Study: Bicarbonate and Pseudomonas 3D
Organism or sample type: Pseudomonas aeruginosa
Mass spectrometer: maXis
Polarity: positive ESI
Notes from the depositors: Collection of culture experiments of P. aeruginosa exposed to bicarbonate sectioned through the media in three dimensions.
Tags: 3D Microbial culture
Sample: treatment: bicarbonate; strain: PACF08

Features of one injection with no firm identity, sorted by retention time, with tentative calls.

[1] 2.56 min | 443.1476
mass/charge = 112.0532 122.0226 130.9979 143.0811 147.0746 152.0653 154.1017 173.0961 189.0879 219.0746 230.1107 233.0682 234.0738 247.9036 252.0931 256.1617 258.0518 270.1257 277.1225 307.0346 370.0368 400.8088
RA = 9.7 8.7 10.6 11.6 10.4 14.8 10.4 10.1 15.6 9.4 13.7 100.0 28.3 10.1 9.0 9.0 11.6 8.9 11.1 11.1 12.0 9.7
label = - [C6H4NO2+] - [C6H11N2O2+] - - - [C12H13O+] - - - [C13H10N2NaO+] - - - - [C15H9NNaO2+] - [C19H17O2+] - - -
Result: [2M+Na]+ of C13H10N2O; best candidate, uncertain: Pyocyanin, C[n+]1c2ccccc2nc2c([O-])cccc21. This ion alone may not settle the call. (p = 0.53)

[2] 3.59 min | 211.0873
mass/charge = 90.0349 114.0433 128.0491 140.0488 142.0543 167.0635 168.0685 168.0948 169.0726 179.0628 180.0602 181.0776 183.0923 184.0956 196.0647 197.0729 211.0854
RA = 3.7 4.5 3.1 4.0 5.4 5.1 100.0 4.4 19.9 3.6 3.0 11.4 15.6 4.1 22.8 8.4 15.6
label = - - - [C10H6N+ (C3H5NO lost)] - - [C11H8N2+•] - - - - - [C12H11N2+ (CO lost)] - - - [C13H11N2O+ (precursor)]
Result: C13H11N2O+; most likely C13H10N2O as [M+H]+. No structure assigned. This scan alone may not settle the call. (p = 0.84).
Chance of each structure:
- Pyocyanin, C[n+]1c2ccccc2nc2c([O-])cccc21 as [M+H]+ 0.08
- C[n+]1c2ccccc2nc2cc(O)ccc21 as [M]+ 0.07
- 1-Methoxyphenazine, COc1cccc2nc3ccccc3nc12 as [M+H]+ 0.06
- something else 0.79

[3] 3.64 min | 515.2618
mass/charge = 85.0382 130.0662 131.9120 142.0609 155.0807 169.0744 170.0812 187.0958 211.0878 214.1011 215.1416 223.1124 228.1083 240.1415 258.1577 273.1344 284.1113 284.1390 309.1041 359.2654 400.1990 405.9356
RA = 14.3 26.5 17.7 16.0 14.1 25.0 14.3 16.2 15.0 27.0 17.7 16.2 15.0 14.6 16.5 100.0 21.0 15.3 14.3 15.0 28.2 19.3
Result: By mass alone: 130.0662 C9H8N+. Formula: undetermined. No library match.

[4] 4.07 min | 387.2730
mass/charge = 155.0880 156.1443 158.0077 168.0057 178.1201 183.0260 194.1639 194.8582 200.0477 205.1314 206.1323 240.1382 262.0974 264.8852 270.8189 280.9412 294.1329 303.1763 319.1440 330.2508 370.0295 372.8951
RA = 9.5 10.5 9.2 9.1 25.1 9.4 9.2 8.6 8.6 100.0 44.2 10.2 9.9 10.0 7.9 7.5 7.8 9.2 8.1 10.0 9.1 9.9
label = - - - - [C9H17NNaO+] - - - - [C10H18N2NaO+] - - - - - - - [C14H24N4NaO2+ (C6H12 lost)] - [C18H33N3NaO+ (C2H3NO lost)] - -
Result: The ion is C20H36N4NaO2+. This scan alone may not settle the call. (p = 0.96)

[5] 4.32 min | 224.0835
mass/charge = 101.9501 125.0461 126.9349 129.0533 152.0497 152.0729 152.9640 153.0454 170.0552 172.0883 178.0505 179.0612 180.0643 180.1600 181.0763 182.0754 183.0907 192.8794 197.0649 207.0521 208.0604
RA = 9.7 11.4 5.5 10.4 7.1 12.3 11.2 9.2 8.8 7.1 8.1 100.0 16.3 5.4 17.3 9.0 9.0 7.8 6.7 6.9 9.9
label = - - - - [C11H6N+ (C2H4N2O lost)] - - - - - - [C12H7N2+ (CH3NO lost)] - - [C12H9N2+ (HNCO lost)] - - - - - -
Result: C13H10N3O+; most likely C13H9N3O as [M+H]+. No structure assigned. This scan alone may not settle the call. (p = 0.88).
Chance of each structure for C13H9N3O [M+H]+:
- phenazine-1-carboxamide, NC(=O)c1cccc2nc3ccccc3nc12 0.33
- something else 0.67

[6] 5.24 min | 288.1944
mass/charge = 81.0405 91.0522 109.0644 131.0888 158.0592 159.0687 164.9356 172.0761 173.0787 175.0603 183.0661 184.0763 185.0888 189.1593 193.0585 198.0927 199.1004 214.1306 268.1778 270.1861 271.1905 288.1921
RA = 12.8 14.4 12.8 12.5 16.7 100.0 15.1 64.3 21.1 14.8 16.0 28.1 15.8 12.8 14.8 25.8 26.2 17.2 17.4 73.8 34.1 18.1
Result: Best ion formula, uncertain: C18H26NO2+.

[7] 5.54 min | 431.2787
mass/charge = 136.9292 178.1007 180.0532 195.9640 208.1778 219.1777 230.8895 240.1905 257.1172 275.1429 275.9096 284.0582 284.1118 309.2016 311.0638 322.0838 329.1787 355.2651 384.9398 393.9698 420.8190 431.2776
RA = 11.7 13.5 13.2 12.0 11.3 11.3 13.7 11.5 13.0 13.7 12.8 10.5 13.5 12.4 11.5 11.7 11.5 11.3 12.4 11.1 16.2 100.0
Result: Best ion formula, uncertain: C24H40NaO5+. This ion alone may not settle the call. Much of the strong signal is not assigned to this ion.

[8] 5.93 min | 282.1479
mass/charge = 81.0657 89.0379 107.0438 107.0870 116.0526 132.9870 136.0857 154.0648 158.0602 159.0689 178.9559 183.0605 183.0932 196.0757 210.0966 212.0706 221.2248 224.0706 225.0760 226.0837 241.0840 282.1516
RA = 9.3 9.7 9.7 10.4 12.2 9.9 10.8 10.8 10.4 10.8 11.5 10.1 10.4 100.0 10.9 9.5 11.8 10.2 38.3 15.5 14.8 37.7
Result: C18H20NO2+; most likely C18H19NO2 as [M+H]+. No structure assigned.

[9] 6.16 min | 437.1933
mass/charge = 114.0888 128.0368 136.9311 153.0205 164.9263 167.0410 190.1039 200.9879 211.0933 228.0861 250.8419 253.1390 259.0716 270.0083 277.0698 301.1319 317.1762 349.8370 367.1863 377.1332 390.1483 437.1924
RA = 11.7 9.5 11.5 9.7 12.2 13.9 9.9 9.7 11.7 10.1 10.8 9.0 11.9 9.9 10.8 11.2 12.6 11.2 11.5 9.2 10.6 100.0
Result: Best ion formula, uncertain: C24H30NaO6+. This scan alone may not settle the call.

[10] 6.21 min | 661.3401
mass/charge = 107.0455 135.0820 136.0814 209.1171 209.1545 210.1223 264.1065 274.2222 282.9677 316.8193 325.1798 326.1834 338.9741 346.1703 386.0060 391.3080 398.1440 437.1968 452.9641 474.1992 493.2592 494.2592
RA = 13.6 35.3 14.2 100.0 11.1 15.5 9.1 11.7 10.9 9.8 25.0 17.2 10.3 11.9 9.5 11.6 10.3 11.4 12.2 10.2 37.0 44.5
label = - - - [C12H17O3+] [C13H21O2+] - - - - - [C21H25O3+] - - [C27H22+•] - - - [C26H29O6+] - [C29H30O6+•] [C30H37O6+] [C37H34O+•]
Result: Best ion formula, uncertain: C39H49O9+. This scan alone may not settle the call. (p = 0.74).
Chance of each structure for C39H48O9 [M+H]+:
- CC(C)(c1ccc(OCC(O)CO)cc1)c1ccc(OCC(O)COc2ccc(C(C)(C)c3ccc(OCC(O)CO)cc3)cc2)cc1 0.12
- COC(O)COc1ccc(C(C)(C)c2ccc(OCC(O)COc3ccc(C(C)(C)c4ccc(OCC(O)OC)cc4)cc3)cc2)cc1 0.06
- something else 0.82

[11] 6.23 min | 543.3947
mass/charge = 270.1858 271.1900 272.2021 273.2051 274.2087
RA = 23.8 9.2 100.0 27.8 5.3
label = [C18H24NO+] - [C18H26NO+] - -
Result: Best ion formula, uncertain: C36H51N2O2+. (p = 0.82)

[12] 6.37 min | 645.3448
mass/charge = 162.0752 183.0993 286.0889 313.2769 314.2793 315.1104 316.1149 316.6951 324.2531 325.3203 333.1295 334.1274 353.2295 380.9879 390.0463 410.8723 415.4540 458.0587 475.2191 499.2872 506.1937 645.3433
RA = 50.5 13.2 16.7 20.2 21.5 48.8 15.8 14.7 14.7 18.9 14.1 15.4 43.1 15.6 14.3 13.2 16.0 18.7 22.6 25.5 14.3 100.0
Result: Neutral losses: C6H10O4 to 499.2872. Formula: undetermined. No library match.

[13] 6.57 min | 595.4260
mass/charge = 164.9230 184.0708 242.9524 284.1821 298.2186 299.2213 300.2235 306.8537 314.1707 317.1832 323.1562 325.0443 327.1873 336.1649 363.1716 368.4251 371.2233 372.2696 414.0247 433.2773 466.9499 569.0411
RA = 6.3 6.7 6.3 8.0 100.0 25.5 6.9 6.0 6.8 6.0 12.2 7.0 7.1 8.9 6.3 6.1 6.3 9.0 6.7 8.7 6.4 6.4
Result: Best ion formula, uncertain: C40H55N2O2+. This scan alone may not settle the call.

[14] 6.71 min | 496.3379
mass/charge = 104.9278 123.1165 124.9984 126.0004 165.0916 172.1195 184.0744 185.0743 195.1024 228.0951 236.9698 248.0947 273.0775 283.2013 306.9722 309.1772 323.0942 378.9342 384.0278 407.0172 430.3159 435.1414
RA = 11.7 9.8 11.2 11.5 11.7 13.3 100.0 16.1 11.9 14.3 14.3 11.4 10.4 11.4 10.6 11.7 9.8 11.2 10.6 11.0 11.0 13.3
label = - [C9H15+] [C2H6O4P+] - [C10H13O2+] - - - [C11H15O3+] - - - - [C13H32O4P+] - - - - - - - -
Result: Best ion formula, uncertain: C24H51NO7P+. (p = 0.58)

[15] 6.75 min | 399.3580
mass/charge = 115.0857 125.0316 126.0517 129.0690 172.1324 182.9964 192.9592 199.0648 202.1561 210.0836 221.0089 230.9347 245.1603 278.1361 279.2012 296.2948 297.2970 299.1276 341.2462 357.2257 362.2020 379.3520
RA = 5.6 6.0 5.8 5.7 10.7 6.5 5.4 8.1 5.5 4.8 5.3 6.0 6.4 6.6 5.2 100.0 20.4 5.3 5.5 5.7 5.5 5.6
label = [C5H11N2O+] - - [C10H9+] [C9H18NO2+] - - - - - - - - - - [C19H38NO+] - - - - - -
Result: C23H47N2O3+; most likely C23H46N2O3 as [M+H]+. No structure assigned. (p = 0.88).
Chance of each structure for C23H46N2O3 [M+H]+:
- pendecamaine, CCCCCCCCCCCCCCCC(=O)NCCC[N+](C)(C)CC(=O)[O-] 0.49
- something else 0.51

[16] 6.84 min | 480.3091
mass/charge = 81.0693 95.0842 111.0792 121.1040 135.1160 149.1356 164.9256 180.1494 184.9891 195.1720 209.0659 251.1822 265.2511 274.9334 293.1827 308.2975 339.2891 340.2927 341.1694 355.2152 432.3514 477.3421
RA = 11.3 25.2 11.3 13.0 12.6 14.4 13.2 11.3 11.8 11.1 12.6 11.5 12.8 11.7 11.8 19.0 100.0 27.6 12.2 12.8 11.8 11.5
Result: The ion is C23H47NO7P+.

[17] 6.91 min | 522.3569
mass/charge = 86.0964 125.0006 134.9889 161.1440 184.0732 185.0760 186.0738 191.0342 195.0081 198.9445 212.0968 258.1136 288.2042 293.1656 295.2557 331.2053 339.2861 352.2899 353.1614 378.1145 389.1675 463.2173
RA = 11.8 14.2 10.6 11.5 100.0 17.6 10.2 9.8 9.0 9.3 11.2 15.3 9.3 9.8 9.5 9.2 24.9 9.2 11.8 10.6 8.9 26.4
label = [C5H12N+] [C2H6O4P+] - - [C5H15NO4P+] - - [C10H7O4+] - - - - - - - [C17H32O4P+] [C21H39O3+] - - - - -
Result: Best ion formula, uncertain: C26H53NO7P+. (p = 0.84)

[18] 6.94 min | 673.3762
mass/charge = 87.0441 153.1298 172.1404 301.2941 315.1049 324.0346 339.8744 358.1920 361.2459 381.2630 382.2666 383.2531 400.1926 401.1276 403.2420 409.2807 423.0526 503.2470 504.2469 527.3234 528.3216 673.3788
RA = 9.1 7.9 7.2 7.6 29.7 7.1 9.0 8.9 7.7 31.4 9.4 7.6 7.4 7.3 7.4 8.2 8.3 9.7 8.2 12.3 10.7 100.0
label = [C4H7O2+] - - - - - - - - - - - - - [C22H36NaO5+] [C20H41O8+] - - - [C28H47O9+] - [C32H58NaO13+ (precursor)]
Result: Best ion formula, uncertain: C32H58NaO13+. Likely class: Fatty Acyls. (p = 0.63).
Chance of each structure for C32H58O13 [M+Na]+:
- Rha-Rha-C10-C10, CCCCCCCC(CC(=O)O)OC(=O)CC(CCCCCCC)OC1OC(C)C(O)C(O)C1OC1OC(C)C(O)C(O)C1O 0.38
- CCCCCCCC(CC(=O)O)OC(=O)CC(CCCCCCC)OC1OC(C)C(O)C(OC2OC(C)C(O)C(O)C2O)C1O 0.07
- CCCCCC(C)C(CC(=O)O)OC(=O)CC(OC1OC(C)C(O)C(O)C1OC1OC(C)C(O)C(O)C1O)C(C)CCCCC 0.06
- something else 0.49

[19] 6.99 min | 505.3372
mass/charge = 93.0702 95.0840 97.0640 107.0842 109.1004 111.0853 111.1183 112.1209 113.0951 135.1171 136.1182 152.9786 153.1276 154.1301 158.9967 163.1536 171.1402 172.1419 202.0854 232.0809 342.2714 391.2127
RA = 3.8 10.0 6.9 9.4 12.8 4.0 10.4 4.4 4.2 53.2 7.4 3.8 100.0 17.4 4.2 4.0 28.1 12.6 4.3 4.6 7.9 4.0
label = - - [C6H9O+] [C8H11+] [C8H13+] - - - [C7H13O+] [C10H15+] - - [C10H17O+] - - - - - - - - -
Result: [M+H]+ of C26H48O9; a weak lead is Rha-C10-C10, CCCCCCCC(CC(=O)O)OC(=O)CC(CCCCCCC)OC1OC(C)C(O)C(O)C1O or something close to it. This scan alone may not settle the call. (p = 0.69).
Chance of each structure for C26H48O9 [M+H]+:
- Rha-C10-C10, CCCCCCCC(CC(=O)O)OC(=O)CC(CCCCCCC)OC1OC(C)C(O)C(O)C1O 0.38
- something else 0.62

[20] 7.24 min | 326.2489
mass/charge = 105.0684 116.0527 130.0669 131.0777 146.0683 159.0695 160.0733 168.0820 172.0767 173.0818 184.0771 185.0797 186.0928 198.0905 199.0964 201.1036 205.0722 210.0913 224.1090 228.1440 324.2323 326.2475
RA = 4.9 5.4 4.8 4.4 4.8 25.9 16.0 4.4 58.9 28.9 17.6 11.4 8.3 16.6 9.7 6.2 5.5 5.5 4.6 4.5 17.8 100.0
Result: The ion is C22H32NO+. This scan alone may not settle the call.

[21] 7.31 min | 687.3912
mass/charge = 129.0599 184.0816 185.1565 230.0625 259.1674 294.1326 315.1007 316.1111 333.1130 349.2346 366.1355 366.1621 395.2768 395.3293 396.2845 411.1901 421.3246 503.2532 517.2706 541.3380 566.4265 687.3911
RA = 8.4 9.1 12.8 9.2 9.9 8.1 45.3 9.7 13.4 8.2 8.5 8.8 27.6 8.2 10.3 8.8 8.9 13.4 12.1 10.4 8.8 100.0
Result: Best ion formula, uncertain: C33H60NaO13+. This scan alone may not settle the call.

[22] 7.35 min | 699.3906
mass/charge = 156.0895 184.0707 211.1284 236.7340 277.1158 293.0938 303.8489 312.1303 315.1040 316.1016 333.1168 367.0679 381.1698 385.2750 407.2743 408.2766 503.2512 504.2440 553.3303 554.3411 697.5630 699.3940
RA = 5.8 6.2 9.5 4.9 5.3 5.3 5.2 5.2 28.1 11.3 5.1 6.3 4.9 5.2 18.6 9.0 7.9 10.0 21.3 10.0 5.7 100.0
label = - - - - - - - - [C12H20NaO8+] - - - - - [C22H40NaO5+] - [C24H39O11+] - [C28H50NaO9+] - - [C34H60NaO13+ (precursor)]
Result: C34H60NaO13+; most likely C34H60O13 as [M+Na]+. No structure assigned. Likely class: Fatty Acyls. This scan alone may not settle the call. (p = 0.92).
Chance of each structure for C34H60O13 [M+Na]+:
- CCCCCCCC=CC(CC(=O)O)OC(=O)CC(CCCCCCC)OC1OC(C)C(O)C(O)C1OC1OC(C)C(O)C(O)C1O (in silico) 0.11
- something else 0.89
